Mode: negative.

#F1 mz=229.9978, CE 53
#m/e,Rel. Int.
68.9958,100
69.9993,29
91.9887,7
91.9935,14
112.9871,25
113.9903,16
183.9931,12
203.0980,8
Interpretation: Tentative composition C4H3F6O4-. The selected precursor is its M+1 isotope peak. Estimated probability 0.57. RT 793 s.

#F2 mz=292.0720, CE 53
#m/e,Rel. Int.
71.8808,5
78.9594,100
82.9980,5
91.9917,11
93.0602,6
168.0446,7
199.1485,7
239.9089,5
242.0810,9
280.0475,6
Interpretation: Likely Glycero-3-phosphocholine, C[N+](C)(C)CCOP(=O)([O-])OCC(O)CO (C8H20NO6P, [M+Cl]-). Estimated probability 0.84. RT 806 s.
Chance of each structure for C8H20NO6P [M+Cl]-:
Glycero-3-phosphocholine, C[N+](C)(C)CCOP(=O)([O-])OCC(O)CO: 0.84
none of these: 0.16

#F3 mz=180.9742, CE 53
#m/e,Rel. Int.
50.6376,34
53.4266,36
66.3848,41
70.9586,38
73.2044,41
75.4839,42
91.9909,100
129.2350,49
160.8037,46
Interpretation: Reads as inorganic or metal-containing ion. This scan alone may not settle the call. Estimated probability 0.72. RT 790 s.

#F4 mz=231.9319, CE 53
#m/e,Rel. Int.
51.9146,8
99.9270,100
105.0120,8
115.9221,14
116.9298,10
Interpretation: Reads as inorganic or metal-containing ion. Estimated probability 0.65. RT 799 s.

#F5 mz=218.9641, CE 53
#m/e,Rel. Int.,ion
76.9705,16,CHO2S-
91.9935,16,
154.9482,100,C2H3O4S2-
172.9588,24,C2H5O5S2-
193.1451,13,
Interpretation: Tentative composition C3H7O7S2-. Estimated probability 0.79. RT 787 s.

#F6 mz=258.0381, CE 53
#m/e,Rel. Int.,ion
78.9593,100,O3P-
91.9910,14,
161.1659,6,
194.7800,6,
Interpretation: C6H13NO8P-; most likely C6H14NO8P as [M-H]-. No structure assigned. Estimated probability 0.83. RT 803 s.
Chance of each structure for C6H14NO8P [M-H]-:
Glucosamine-1P, NC1C(OP(=O)(O)O)OC(CO)C(O)C1O: 0.34
1-amino-1-deoxy-scyllo-inositol 4-phosphate, NC1C(O)C(O)C(OP(=O)(O)O)C(O)C1O: 0.03
none of these: 0.63

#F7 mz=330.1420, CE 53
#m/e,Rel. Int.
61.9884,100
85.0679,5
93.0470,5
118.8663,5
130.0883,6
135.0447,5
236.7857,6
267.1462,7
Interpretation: Unknown. RT 796 s.

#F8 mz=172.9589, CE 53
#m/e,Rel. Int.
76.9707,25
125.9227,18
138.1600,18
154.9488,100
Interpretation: Reads as inorganic or metal-containing ion. Estimated probability 0.65. RT 790 s.

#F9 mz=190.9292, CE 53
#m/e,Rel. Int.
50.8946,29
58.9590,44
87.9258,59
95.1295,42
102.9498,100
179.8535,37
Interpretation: Reads as inorganic or metal-containing ion. This scan alone may not settle the call. Estimated probability 0.78. RT 800 s.

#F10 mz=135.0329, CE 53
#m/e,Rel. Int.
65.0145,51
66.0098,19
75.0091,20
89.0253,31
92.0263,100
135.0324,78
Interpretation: Neutral losses: HNCO to 92.0263. RT 786 s.

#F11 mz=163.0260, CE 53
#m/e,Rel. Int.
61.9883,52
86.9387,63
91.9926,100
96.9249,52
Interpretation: Tentative composition C6H3N4O2-. Some main peaks are unassigned, so the spectrum may be mixed. RT 790 s.

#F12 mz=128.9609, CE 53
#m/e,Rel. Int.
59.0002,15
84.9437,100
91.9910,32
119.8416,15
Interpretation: Reads as inorganic or metal-containing ion. Estimated probability 0.80. The spectrum may be mixed. RT 787 s.

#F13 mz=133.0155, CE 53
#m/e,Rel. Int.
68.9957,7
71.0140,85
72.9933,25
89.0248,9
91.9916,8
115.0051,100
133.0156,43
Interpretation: Tentative composition C5HN4O-. This scan alone may not settle the call. RT 805 s.

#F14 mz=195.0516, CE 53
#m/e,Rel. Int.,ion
59.0139,58,C2H3O2-
71.0141,28,C3H3O2-
75.0093,100,C2H3O3-
117.0179,31,
195.0520,67,C6H11O7- (precursor)
Interpretation: [M-H]- of C6H12O7; probably Gluconic acid, O=C(O)C(O)C(O)C(O)C(O)CO or a near isomer. This scan alone may not settle the call. Estimated probability 0.77. RT 803 s.
Chance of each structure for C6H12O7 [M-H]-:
Gluconic acid, O=C(O)C(O)C(O)C(O)C(O)CO: 0.77
none of these: 0.23

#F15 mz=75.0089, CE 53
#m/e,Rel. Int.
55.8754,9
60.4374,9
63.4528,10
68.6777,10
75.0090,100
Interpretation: Tentative composition C2H3O3-. Possibly formed in the source. RT 796 s.

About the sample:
Sample origin: Mus musculus
Acquired on: Thermo Q Exactive Orbitrap
Preparation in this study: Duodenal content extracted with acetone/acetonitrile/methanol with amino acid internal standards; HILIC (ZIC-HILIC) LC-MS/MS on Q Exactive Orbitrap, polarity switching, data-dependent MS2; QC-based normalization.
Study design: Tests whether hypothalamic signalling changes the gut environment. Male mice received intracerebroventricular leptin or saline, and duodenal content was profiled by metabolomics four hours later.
Time: 4 h after injection
Material: duodenum intestinal content
Treatment: vehicle (saline)
Sample metadata: treatment group: Vehicle
Data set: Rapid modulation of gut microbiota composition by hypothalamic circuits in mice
